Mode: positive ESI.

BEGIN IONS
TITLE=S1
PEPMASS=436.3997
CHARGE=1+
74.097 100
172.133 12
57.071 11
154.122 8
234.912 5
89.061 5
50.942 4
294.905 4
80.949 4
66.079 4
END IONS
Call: The ion is C24H54NO5+. Likely class: Organooxygen compounds. This scan alone may not settle the call. Retention time: 665 s.
Peaks:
- 57.071 C4H9+
- 172.133 C9H18NO2+

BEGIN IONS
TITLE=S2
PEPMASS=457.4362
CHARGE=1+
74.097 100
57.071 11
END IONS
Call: Tentative formulas, best first: C27H57N2O3+ 0.64. The first would be C27H56N2O3 as [M+H]+. Assuming C27H57N2O3+: assigned ions: 74.097 C4H12N+, 57.071 C4H9+. Retention time: 666 s.

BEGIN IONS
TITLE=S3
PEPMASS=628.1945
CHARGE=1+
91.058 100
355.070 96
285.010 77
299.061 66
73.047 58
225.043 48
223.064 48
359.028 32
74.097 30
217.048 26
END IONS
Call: Reads as siloxane background ion. Retention time: 669 s.

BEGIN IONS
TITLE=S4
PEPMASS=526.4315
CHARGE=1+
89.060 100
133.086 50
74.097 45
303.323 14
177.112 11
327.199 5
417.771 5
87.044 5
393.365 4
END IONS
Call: Ion formula probably C27H60NO8+. Likely class: Organooxygen compounds. Retention time: 671 s.
Peaks:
- 87.044 C4H7O2+

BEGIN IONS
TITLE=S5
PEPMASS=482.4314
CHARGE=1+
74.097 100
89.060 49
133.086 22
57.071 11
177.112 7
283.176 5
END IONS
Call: Small ions: 133.086 C6H13O3+, 89.060 C4H9O2+, 74.097 C4H12N+, 57.071 C4H9+. Retention time: 671 s.

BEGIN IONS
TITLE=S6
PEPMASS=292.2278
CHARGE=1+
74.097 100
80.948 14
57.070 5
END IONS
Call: Ion formula probably C18H30NO2+. Retention time: 673 s.
Peaks:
- 57.070 C4H9+
- 74.097 C4H12N+

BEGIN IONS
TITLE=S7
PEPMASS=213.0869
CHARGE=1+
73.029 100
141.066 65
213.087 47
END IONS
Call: C9H13N2O4+; most likely C9H12N2O4 as [M+H]+. No structure assigned. Retention time: 677 s.
Peaks:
- 73.029 C3H5O2+ (C6H8N2O2 lost)
- 141.066 C6H9N2O2+ (C3H4O2 lost)
- 213.087 C9H13N2O4+ (precursor)

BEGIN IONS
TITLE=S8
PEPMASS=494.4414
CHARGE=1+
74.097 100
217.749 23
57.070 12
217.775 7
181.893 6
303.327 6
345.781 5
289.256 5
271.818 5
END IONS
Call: Small ions: 74.097 C4H12N+, 57.070 C4H9+. Retention time: 678 s.

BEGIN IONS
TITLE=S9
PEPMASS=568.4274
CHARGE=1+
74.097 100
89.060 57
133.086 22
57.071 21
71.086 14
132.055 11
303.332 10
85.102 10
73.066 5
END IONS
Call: Small ions: 133.086 C6H13O3+, 89.060 C4H9O2+, 85.102 C6H13+, 74.097 C4H12N+, 71.086 C5H11+. Retention time: 681 s.

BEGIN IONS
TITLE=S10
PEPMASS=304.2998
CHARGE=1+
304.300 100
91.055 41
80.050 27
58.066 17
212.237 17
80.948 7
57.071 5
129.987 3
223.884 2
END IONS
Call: Likely Benzododecinium, CCCCCCCCCCCC[N+](C)(C)Cc1ccccc1 or a close isomer (C21H38N, [M]+). Retention time: 682 s.
Candidates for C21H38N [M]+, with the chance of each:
- Benzododecinium, CCCCCCCCCCCC[N+](C)(C)Cc1ccccc1, p=0.71
- Cetylpyridinium, CCCCCCCCCCCCCCCC[n+]1ccccc1, p=0.06
- something else, p=0.23
Peaks:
- 57.071 C4H9+
- 58.066 C3H8N+
- 80.050 C5H6N+
- 91.055 C7H7+
- 212.237 C14H30N+ (C7H8 lost)
- 304.300 C21H38N+ (precursor)

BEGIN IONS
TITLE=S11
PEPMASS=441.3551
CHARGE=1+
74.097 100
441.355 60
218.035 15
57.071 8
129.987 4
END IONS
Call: The ion is C24H50NaO5+. Another ion of the same compound would help confirm this. Some main peaks are unassigned, so the spectrum may be mixed. Retention time: 685 s.

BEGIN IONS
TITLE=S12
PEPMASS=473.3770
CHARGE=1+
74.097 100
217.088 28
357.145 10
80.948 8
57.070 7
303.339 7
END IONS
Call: Tentative formulas, best first: C26H53N2O3S+ 0.23. Small ions: 74.097 C4H12N+, 57.070 C4H9+. Retention time: 686 s.

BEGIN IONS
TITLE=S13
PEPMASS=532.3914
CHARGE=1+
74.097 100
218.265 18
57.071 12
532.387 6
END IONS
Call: Tentative formulas, best first: C32H55NO3P+ 0.11. Small ions: 74.097 C4H12N+. Retention time: 688 s.

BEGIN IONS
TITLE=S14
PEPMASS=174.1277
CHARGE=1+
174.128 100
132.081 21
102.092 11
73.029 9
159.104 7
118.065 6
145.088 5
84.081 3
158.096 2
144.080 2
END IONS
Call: Ion formula probably C12H16N+. The call may need more than this one scan. Retention time: 688 s.
Candidates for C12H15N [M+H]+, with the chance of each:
- 2,2,4-Trimethyl-1,2-dihydroquinoline, CC1=CC(C)(C)Nc2ccccc21, p=0.48
- something else, p=0.52
Peaks:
- 84.081 C5H10N+ (C7H6 lost)
- 118.065 C8H8N+ (C4H8 lost)
- 132.081 C9H10N+ (C3H6 lost)
- 145.088 C10H11N+•
- 158.096 C11H12N+ (CH4 lost)
- 159.104 C11H13N+•
- 174.128 C12H16N+ (precursor)

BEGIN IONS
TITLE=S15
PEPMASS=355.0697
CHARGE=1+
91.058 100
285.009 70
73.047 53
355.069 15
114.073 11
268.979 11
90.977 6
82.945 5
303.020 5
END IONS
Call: Reads as siloxane background ion. Retention time: 689 s.

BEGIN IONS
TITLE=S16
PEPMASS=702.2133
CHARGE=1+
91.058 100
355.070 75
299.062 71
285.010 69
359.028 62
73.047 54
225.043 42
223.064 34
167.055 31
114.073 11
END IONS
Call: Reads as siloxane background ion. Retention time: 689 s.

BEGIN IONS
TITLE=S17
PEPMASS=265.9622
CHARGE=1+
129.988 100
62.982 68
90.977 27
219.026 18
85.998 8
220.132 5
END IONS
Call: Reads as inorganic or metal-containing ion. Retention time: 690 s.

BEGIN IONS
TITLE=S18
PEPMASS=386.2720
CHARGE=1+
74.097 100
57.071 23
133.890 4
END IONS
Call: Tentative formulas, best first: C21H40NO3S+ 0.28. Small ions: 74.097 C4H12N+. Retention time: 691 s.

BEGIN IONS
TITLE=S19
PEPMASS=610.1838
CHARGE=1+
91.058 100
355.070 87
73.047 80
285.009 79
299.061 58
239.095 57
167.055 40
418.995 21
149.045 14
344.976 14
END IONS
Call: Reads as siloxane background ion. Retention time: 692 s.

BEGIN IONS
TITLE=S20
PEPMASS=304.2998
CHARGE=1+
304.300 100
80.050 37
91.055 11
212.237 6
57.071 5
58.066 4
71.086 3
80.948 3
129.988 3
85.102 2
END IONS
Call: Likely Benzododecinium, CCCCCCCCCCCC[N+](C)(C)Cc1ccccc1 or a close isomer (C21H38N, [M]+). Retention time: 702 s.
Candidates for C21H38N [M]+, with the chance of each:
- Benzododecinium, CCCCCCCCCCCC[N+](C)(C)Cc1ccccc1, p=0.71
- Cetylpyridinium, CCCCCCCCCCCCCCCC[n+]1ccccc1, p=0.06
- something else, p=0.23
Peaks:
- 57.071 C4H9+
- 58.066 C3H8N+
- 71.086 C5H11+
- 80.050 C5H6N+
- 85.102 C6H13+
- 91.055 C7H7+
- 212.237 C14H30N+ (C7H8 lost)
- 304.300 C21H38N+ (precursor)

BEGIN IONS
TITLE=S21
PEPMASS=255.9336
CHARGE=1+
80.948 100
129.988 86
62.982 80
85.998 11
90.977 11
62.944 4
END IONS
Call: Reads as inorganic or metal-containing ion. Retention time: 703 s.

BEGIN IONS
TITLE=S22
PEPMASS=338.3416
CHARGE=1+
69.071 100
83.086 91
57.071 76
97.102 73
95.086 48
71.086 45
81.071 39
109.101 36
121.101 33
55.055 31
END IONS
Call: C22H44NO+; most likely C22H43NO as [M+H]+. No structure assigned. Likely class: Fatty Acyls. Retention time: 705 s.
Peaks:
- 55.055 C4H7+
- 57.071 C4H9+
- 69.071 C5H9+
- 71.086 C5H11+
- 81.071 C6H9+
- 83.086 C6H11+
- 95.086 C7H11+
- 97.102 C7H13+
- 109.101 C8H13+
- 121.101 C9H13+

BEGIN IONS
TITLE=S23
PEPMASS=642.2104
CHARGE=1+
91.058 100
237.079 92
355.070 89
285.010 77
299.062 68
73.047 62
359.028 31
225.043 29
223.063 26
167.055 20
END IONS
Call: Reads as siloxane background ion. Retention time: 706 s.

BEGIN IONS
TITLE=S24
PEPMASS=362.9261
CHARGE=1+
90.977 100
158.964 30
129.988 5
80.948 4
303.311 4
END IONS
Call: Reads as inorganic or metal-containing ion. Retention time: 706 s.

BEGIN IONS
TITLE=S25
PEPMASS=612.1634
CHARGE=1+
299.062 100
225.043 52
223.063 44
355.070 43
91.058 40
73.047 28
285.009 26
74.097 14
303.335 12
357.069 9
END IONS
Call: Reads as siloxane background ion. Retention time: 709 s.

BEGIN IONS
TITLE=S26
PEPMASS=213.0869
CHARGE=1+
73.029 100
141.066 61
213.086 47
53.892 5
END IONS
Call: C9H13N2O4+; most likely C9H12N2O4 as [M+H]+. No structure assigned. Retention time: 711 s.
Peaks:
- 73.029 C3H5O2+ (C6H8N2O2 lost)
- 141.066 C6H9N2O2+ (C3H4O2 lost)
- 213.086 C9H13N2O4+ (precursor)

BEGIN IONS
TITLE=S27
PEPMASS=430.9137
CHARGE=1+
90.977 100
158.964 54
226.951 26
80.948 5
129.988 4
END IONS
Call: Likely salt cluster ion: C6H6O12Na7+. Retention time: 714 s.

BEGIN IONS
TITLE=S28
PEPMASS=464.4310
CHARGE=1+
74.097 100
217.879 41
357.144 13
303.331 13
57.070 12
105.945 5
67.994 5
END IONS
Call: The ion is C26H58NO5+. Likely class: Organooxygen compounds. This scan alone may not settle the call. Retention time: 716 s.
Peaks:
- 57.070 C4H9+

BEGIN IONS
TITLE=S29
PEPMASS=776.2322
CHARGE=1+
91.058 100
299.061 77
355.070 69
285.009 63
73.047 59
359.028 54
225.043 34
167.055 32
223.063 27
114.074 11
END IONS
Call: Reads as siloxane background ion. Retention time: 717 s.

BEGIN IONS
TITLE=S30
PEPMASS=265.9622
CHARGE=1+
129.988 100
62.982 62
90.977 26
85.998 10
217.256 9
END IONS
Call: Reads as inorganic or metal-containing ion. Retention time: 718 s.

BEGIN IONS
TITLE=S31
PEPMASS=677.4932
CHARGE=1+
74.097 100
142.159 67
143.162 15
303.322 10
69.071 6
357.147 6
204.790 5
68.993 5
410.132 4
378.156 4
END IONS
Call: Small ions: 142.159 C9H20N+, 74.097 C4H12N+, 69.071 C5H9+. Retention time: 725 s.

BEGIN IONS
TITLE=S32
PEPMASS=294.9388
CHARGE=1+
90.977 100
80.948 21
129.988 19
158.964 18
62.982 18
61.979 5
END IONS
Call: Reads as inorganic or metal-containing ion. Retention time: 725 s.

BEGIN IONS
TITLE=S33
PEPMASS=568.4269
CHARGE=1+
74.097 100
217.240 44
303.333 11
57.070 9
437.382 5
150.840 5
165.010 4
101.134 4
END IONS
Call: Small ions: 74.097 C4H12N+, 57.070 C4H9+. Retention time: 726 s.

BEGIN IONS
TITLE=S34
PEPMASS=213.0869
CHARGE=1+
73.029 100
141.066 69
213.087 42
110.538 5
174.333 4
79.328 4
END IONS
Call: C9H13N2O4+; most likely C9H12N2O4 as [M+H]+. No structure assigned. Retention time: 726 s.
Candidates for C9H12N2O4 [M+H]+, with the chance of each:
- 3-[3-(2-carboxyethyl)imidazol-3-ium-1-yl]propanoic acid, O=C([O-])CC[n+]1ccn(CCC(=O)O)c1, p=0.15
- something else, p=0.85
Peaks:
- 73.029 C3H5O2+ (C6H8N2O2 lost)
- 141.066 C6H9N2O2+ (C3H4O2 lost)
- 213.087 C9H13N2O4+ (precursor)

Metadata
Source given for the study: environmental samples
Instrument: Q Exactive
Setting: shipboard incubation experiment
Material: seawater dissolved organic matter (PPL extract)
Method: LC-MS/MS positive mode, Q Exactive
Project: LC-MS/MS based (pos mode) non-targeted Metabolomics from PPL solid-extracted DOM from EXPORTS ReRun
Tags: dom, EXPORTS, Marine Metabolomics
